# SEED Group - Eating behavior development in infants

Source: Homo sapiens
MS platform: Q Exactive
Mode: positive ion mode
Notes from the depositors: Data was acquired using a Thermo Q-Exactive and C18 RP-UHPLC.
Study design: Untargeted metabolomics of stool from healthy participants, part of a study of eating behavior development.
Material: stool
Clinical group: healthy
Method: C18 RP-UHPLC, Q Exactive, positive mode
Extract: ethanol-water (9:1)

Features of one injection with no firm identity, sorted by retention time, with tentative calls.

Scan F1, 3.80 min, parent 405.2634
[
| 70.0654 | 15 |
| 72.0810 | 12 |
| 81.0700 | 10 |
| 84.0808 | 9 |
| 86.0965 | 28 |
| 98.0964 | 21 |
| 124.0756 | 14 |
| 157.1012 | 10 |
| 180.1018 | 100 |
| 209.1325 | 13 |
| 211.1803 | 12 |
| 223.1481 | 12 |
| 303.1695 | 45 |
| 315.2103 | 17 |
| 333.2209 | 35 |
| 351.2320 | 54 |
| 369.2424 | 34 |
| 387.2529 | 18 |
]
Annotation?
Neutral losses: H2O to 387.2529, 2 H2O to 369.2424, 3 H2O to 351.2320. Fragments with one fitting formula: 157.1012 C12H13+, 124.0756 C7H10NO+, 98.0964 C6H12N+, 86.0965 C5H12N+, 84.0808 C5H10N+, 81.0700 C6H9+, 72.0810 C4H10N+, 70.0654 C4H8N+. Commonly read as 86.0965 (leucine or isoleucine immonium), 70.0654 (proline immonium), though other structures fit. Formula: undetermined. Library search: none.

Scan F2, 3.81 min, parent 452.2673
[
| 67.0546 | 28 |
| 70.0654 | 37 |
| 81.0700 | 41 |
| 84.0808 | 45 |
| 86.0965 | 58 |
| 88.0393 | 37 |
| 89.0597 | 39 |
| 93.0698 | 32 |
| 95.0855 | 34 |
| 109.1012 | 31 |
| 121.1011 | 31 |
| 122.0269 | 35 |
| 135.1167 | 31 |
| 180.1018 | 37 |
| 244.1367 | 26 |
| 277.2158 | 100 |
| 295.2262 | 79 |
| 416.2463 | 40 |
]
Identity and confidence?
Likely formula C21H41NO7S ([M+H]+, ion C21H42NO7S+).
Annotated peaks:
67.0546 C5H7+
70.0654 C4H8N+
81.0700 C6H9+
84.0808 C5H10N+
86.0965 C5H12N+
88.0393 C3H6NO2+
89.0597 C4H9O2+
93.0698 C7H9+
95.0855 C7H11+
109.1012 C8H13+
121.1011 C9H13+
122.0269 C3H8NO2S+
135.1167 C10H15+
180.1018 C10H14NO2+
244.1367 C12H22NO2S+
277.2158 C18H29O2+ loss of C3H13NO5S
295.2262 C18H31O3+ loss of C3H11NO4S
416.2463 C21H38NO5S+ loss of 2 H2O

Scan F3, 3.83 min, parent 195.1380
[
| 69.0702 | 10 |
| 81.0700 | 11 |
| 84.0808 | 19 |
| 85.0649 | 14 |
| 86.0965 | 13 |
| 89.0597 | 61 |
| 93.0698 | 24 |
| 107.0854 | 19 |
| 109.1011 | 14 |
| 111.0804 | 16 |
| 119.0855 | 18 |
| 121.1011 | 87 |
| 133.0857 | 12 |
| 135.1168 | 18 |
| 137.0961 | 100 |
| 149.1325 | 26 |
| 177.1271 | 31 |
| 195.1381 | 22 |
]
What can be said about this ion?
Neutral losses: H2O to 177.1271, CH2O2 to 149.1325, C2H4O2 to 135.1168. Fragments with one fitting formula: 149.1325 C11H17+, 137.0961 C9H13O+, 135.1168 C10H15+, 121.1011 C9H13+, 119.0855 C9H11+, 111.0804 C7H11O+, 109.1011 C8H13+, 107.0854 C8H11+, 93.0698 C7H9+, 89.0597 C4H9O2+, 86.0965 C5H12N+, 85.0649 C5H9O+, 81.0700 C6H9+, 69.0702 C5H9+. Commonly read as 89.0597 (polyethylene glycol unit), though other structures fit. Formula: undetermined. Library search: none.

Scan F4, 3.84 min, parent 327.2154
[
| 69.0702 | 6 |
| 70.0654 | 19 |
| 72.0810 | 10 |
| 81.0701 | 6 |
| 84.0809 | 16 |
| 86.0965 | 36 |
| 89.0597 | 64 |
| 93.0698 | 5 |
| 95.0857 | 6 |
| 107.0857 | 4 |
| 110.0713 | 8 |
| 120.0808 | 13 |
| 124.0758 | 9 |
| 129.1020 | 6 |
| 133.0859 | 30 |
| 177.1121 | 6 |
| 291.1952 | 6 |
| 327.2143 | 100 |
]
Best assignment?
Fragments with one fitting formula: 133.0859 C6H13O3+, 124.0758 C7H10NO+, 120.0808 C8H10N+, 110.0713 C5H8N3+, 107.0857 C8H11+, 95.0857 C7H11+, 93.0698 C7H9+, 89.0597 C4H9O2+, 86.0965 C5H12N+, 84.0809 C5H10N+, 81.0701 C6H9+, 72.0810 C4H10N+, 70.0654 C4H8N+, 69.0702 C5H9+. Commonly read as 133.0859 (polyethylene glycol unit), 120.0808 (phenylalanine immonium), 89.0597 (polyethylene glycol unit), though other structures fit. Formula: undetermined. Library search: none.

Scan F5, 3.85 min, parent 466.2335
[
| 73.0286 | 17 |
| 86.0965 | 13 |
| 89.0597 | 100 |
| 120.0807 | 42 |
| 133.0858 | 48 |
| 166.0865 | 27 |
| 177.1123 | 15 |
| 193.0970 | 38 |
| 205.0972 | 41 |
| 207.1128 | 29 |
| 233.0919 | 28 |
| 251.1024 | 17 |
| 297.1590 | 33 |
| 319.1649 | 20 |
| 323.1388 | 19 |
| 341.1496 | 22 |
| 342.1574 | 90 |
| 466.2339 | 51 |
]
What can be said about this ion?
Best ion formula, uncertain: C26H32N3O5+. Another ion of the same compound would help confirm this.
Annotated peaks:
73.0286 C3H5O2+
86.0965 C5H12N+
120.0807 C8H10N+
166.0865 C9H12NO2+
193.0970 C10H13N2O2+
205.0972 C11H13N2O2+
207.1128 C11H15N2O2+
233.0919 C12H13N2O3+
251.1024 C12H15N2O4+
297.1590 C18H21N2O2+ loss of C8H11NO3
319.1649 C17H23N2O4+ loss of C9H9NO
323.1388 C19H19N2O3+ loss of C7H13NO2
341.1496 C19H21N2O4+ loss of C7H11NO
342.1574 C19H22N2O4+•
466.2339 precursor

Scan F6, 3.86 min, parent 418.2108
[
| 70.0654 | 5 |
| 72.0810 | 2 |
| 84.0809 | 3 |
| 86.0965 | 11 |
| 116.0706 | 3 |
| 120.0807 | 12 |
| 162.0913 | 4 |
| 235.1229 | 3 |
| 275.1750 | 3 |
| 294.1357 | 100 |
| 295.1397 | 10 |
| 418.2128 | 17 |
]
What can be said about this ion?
Fragments with one fitting formula: 120.0807 C8H10N+, 86.0965 C5H12N+. Formula: undetermined. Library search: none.

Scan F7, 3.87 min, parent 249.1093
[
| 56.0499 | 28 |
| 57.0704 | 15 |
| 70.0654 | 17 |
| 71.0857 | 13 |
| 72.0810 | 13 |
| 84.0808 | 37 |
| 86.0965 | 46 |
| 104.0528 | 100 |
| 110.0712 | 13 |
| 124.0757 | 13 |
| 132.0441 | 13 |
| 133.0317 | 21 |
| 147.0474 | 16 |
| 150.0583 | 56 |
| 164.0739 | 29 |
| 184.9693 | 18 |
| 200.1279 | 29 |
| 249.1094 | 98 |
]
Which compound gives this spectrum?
Fragments with one fitting formula: 124.0757 C7H10NO+, 110.0712 C5H8N3+, 86.0965 C5H12N+, 84.0808 C5H10N+, 72.0810 C4H10N+, 71.0857 C5H11+, 70.0654 C4H8N+, 57.0704 C4H9+, 56.0499 C3H6N+. Commonly read as 86.0965 (leucine or isoleucine immonium), 84.0808 (lysine or pipecolate immonium), 70.0654 (proline immonium), though other structures fit. Formula: undetermined. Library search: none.

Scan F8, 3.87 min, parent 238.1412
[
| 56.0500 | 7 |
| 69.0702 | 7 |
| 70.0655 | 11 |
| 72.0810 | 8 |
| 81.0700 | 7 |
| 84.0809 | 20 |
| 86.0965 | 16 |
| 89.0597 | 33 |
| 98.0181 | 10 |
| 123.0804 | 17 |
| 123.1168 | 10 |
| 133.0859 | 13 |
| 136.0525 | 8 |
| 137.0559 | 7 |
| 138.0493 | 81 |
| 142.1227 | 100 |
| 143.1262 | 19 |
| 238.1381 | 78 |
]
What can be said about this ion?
Fragments with one fitting formula: 142.1227 C8H16NO+, 133.0859 C6H13O3+, 123.1168 C9H15+, 89.0597 C4H9O2+, 86.0965 C5H12N+, 84.0809 C5H10N+, 81.0700 C6H9+, 72.0810 C4H10N+, 70.0655 C4H8N+, 69.0702 C5H9+, 56.0500 C3H6N+. Commonly read as 89.0597 (polyethylene glycol unit), 86.0965 (leucine or isoleucine immonium), 84.0809 (lysine or pipecolate immonium), though other structures fit. Formula: undetermined. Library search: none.
